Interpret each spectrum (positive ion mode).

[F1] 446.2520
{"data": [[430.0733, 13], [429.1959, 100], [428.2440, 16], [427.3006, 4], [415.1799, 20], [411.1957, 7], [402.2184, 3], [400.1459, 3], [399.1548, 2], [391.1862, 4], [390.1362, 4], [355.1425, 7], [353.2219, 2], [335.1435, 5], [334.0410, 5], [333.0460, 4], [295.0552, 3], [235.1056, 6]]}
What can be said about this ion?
Ion formula probably C25H36NO6+. A better scan would help confirm this. Much of the strong signal is not assigned to this ion. Observed at 11.8 min.

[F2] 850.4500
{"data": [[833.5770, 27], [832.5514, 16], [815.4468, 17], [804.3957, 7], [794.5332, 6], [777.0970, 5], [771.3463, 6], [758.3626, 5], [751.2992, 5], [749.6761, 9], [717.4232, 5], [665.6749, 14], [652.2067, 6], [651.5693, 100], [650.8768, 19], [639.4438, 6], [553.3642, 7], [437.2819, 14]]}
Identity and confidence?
Ion formula probably C42H69NNaO15+. A better scan would help confirm this. Much of the strong signal is not assigned to this ion. Observed at 10.8 min.

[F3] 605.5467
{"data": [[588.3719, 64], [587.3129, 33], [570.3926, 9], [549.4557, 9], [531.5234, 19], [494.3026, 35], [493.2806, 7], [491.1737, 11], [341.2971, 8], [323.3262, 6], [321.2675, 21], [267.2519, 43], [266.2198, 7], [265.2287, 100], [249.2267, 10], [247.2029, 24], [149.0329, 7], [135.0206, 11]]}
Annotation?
The ion is C39H73O4+. A better scan would help confirm this. Much of the strong signal is not assigned to this ion. Observed at 11.1 min.

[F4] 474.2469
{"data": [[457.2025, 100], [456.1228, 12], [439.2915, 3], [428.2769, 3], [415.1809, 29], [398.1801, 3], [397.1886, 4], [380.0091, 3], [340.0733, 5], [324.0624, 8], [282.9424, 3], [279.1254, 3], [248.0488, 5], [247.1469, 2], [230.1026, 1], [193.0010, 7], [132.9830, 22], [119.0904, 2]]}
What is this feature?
Ion formula probably C26H36NO7+. A better scan would help confirm this. Much of the strong signal is not assigned to this ion. Observed at 11.5 min.

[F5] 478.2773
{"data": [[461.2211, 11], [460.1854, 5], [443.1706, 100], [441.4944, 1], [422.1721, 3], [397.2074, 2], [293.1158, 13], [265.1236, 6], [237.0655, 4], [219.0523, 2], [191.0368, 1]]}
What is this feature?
The ion is C26H40NO7+. A better scan would help confirm this. Much of the strong signal is not assigned to this ion. Observed at 11.6 min.

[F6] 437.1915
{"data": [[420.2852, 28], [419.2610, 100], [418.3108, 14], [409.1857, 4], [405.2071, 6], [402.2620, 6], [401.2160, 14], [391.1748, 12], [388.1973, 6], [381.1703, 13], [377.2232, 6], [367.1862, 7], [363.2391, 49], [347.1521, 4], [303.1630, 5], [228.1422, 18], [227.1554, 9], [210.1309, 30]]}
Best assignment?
Ion formula probably C24H30NaO6+. A better scan would help confirm this. Much of the strong signal is not assigned to this ion. Observed at 11.7 min.

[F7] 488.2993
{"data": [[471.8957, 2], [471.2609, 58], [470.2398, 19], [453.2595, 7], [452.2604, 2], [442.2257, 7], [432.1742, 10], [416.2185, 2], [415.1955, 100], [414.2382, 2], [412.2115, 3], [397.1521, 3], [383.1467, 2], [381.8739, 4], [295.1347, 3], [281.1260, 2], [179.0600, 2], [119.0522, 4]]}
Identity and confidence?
Ion formula probably C28H42NO6+. A better scan would help confirm this. Observed at 10.8 min.

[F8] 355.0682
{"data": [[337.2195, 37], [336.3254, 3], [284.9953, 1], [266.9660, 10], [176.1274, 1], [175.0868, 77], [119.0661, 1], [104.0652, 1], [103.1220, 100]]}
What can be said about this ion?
Reads as siloxane background ion. A better scan would help confirm this. (p = 0.93). Observed at 11.4 min.

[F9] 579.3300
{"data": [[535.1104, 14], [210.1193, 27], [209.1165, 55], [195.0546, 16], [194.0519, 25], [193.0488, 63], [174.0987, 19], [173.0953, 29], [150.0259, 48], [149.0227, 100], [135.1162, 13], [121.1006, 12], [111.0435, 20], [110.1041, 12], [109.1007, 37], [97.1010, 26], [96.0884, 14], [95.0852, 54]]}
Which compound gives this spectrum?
Fragments with one fitting formula: 135.1162 C10H15+, 121.1006 C9H13+, 111.0435 C6H7O2+, 109.1007 C8H13+, 97.1010 C7H13+, 95.0852 C7H11+. Observed at 10.9 min.

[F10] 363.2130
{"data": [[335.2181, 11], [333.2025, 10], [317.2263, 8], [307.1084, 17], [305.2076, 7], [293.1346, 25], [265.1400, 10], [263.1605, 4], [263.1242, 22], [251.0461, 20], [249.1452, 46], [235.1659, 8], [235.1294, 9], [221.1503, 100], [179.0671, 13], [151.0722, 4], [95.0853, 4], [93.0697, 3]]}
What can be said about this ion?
Losses from the precursor: CO to 335.2181, CH2O to 333.2025. Observed at 11.7 min.

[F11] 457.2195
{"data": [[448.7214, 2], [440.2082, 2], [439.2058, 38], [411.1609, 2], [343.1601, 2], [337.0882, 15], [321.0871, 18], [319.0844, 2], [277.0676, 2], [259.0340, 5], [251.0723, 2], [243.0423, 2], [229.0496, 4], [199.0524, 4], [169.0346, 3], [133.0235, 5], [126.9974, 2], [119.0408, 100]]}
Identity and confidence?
Ion formula probably C26H33O7+. This ion alone may not settle the call. Much of the strong signal is not assigned to this ion. Observed at 11.4 min.

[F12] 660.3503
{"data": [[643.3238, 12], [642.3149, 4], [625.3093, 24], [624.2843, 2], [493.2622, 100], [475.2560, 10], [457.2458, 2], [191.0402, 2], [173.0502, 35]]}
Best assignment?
The ion is C39H50NO8+. A better scan would help confirm this. Observed at 11.6 min.

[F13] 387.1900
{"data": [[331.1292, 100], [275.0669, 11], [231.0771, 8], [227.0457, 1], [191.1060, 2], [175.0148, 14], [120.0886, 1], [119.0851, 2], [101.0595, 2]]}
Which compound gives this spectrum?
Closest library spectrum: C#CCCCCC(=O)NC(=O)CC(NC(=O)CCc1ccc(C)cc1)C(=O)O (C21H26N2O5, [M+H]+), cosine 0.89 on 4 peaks; too weak to name it. Tentative formulas, best first: C13H33N4O5P2+, score 0.12. Losses from the precursor: C4H8 to 331.1292. Observed at 11.3 min.

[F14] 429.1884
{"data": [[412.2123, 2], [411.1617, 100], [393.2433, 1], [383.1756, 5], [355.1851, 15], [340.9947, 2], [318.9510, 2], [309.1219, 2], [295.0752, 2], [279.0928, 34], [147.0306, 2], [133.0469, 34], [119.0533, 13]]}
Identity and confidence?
Ion formula probably C24H29O7+. A better scan would help confirm this. Much of the strong signal is not assigned to this ion. Observed at 11.5 min.

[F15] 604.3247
{"data": [[493.2558, 13, "C30H37O6+"], [419.2193, 14, "C27H31O4+"], [325.1784, 6, "C21H25O3+"], [267.1364, 1], [209.1162, 41, "C12H17O3+ (piece *C(C)(C)c1ccc(OCC(O)CO)cc1)"], [173.0948, 2], [135.0797, 100, "C9H11O+ (piece *C(C)(C)c1ccc(O)cc1)"], [109.1006, 2], [107.0485, 3], [103.0386, 2], [95.0851, 3]]}
What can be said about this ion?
Likely CC(C)(c1ccc(O)cc1)c1ccc(OCC(O)COc2ccc(C(C)(C)c3ccc(OCC(O)CO)cc3)cc2)cc1 (C36H42O7, [M+NH4]+). Likely class: Benzene and substituted derivatives. (p = 0.75). Observed at 11.2 min.
Ranked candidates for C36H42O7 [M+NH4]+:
CC(C)(c1ccc(O)cc1)c1ccc(OCC(O)COc2ccc(C(C)(C)c3ccc(OCC(O)CO)cc3)cc2)cc1: 0.75
CC(C)(c1ccc(OCC(O)CO)cc1)c1ccc(Oc2ccc(C(C)(C)c3ccc(OCC(O)CO)cc3)cc2)cc1: 0.04
none of these: 0.21

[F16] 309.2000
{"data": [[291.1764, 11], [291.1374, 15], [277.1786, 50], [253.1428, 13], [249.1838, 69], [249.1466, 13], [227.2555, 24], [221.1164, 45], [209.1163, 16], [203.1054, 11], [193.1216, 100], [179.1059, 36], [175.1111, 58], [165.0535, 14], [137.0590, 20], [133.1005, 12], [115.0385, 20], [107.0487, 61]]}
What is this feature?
Fragments with one fitting formula: 133.1005 C10H13+, 107.0487 C7H7O+. Observed at 11.7 min.

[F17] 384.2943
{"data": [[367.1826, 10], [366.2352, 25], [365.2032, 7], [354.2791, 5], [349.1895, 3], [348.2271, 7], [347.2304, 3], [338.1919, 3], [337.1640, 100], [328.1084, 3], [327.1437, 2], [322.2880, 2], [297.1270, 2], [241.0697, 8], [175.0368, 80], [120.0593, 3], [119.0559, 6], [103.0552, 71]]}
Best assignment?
The ion is C18H42NO7+. A better scan would help confirm this. Much of the strong signal is not assigned to this ion. Observed at 11.5 min.

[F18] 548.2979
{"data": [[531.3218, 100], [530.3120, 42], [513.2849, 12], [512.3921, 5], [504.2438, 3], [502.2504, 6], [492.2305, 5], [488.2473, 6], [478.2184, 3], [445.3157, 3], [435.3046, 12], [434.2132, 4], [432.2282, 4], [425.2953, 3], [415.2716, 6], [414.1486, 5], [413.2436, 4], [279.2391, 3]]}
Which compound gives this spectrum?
Ion formula probably C33H42NO6+. A better scan would help confirm this. Much of the strong signal is not assigned to this ion. Observed at 10.6 min.

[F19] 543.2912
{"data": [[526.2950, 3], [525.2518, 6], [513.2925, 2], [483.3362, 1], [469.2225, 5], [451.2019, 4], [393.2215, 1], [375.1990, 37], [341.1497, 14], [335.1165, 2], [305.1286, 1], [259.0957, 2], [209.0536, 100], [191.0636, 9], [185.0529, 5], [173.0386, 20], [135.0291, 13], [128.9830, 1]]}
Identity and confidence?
Ion formula probably C31H43O8+. A better scan would help confirm this. Much of the strong signal is not assigned to this ion. Observed at 11.0 min.

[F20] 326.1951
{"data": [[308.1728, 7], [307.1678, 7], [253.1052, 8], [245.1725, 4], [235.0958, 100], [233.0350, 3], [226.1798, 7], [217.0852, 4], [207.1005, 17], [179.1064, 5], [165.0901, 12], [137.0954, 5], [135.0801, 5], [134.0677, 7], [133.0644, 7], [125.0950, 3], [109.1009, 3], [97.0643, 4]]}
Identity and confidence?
The ion is C17H28NO5+. A better scan would help confirm this. Observed at 11.3 min.

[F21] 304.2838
{"data": [[304.2841, 100, "C17H38NO3+ (precursor)"], [286.2736, 18, "C17H36NO2+"], [256.2629, 3, "C16H34NO+"], [198.1931, 1], [122.0809, 2, "C4H12NO3+"], [120.0652, 1, "C4H10NO3+"], [118.0861, 4, "C5H12NO2+"], [111.1167, 1, "C8H15+"], [106.0861, 10, "C4H12NO2+"], [97.1010, 1, "C7H13+"]]}
What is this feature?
[M+H]+ of C17H37NO3; a weak lead is N,N-bis(2-hydroxyethyl)tridecan-1-amine oxide, CCCCCCCCCCCCC[N+]([O-])(CCO)CCO or something close to it. (p = 0.68). Observed at 11.8 min.
Ranked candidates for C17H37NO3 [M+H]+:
N,N-bis(2-hydroxyethyl)tridecan-1-amine oxide, CCCCCCCCCCCCC[N+]([O-])(CCO)CCO: 0.68
none of these: 0.32

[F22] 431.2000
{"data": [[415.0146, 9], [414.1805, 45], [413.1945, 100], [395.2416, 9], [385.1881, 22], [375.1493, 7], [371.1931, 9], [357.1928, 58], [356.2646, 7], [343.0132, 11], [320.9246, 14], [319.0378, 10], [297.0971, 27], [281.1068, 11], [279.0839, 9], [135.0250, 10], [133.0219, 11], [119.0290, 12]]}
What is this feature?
Ion formula probably C22H32NaO7+. A better scan would help confirm this. Observed at 11.5 min.

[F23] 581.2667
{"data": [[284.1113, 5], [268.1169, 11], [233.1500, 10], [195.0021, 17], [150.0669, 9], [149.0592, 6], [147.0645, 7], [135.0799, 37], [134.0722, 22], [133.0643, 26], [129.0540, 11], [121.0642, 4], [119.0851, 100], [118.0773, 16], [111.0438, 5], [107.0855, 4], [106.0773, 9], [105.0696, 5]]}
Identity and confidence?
Fragments with one fitting formula: 135.0799 C9H11O+, 129.0540 C6H9O3+, 119.0851 C9H11+, 111.0438 C6H7O2+, 105.0696 C8H9+. Observed at 11.7 min.

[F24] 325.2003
{"data": [[325.1997, 12, "C18H29O5+ (precursor)"], [307.1677, 4], [293.1732, 6, "C17H25O4+"], [269.1377, 16, "C14H21O5+"], [265.1777, 1], [251.1263, 3], [237.1110, 100, "C13H17O4+"], [233.1400, 5], [209.1163, 43, "C12H17O3+"], [181.0490, 2], [135.0799, 2], [133.1006, 5, "C10H13+"], [133.0644, 3], [91.0540, 8, "C7H7+"]]}
Which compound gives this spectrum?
Ion formula probably C18H29O5+. A better scan would help confirm this. (p = 0.56). Observed at 11.8 min.

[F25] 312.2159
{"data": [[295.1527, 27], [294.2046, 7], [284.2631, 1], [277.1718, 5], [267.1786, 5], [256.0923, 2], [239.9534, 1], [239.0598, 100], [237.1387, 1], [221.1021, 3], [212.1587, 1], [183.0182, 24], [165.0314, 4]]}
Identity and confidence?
The ion is C17H30NO4+. A better scan would help confirm this. Much of the strong signal is not assigned to this ion. Observed at 11.3 min.

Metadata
Organism: Homo sapiens
MS platform: LTQ Orbitrap Velos
Preparation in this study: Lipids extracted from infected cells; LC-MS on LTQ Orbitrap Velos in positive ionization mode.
Time: 24 h post-infection
Treatment: mock infection
Method: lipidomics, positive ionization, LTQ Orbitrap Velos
Material: cells
Dose: MOI 5
Strain: 2B4
Data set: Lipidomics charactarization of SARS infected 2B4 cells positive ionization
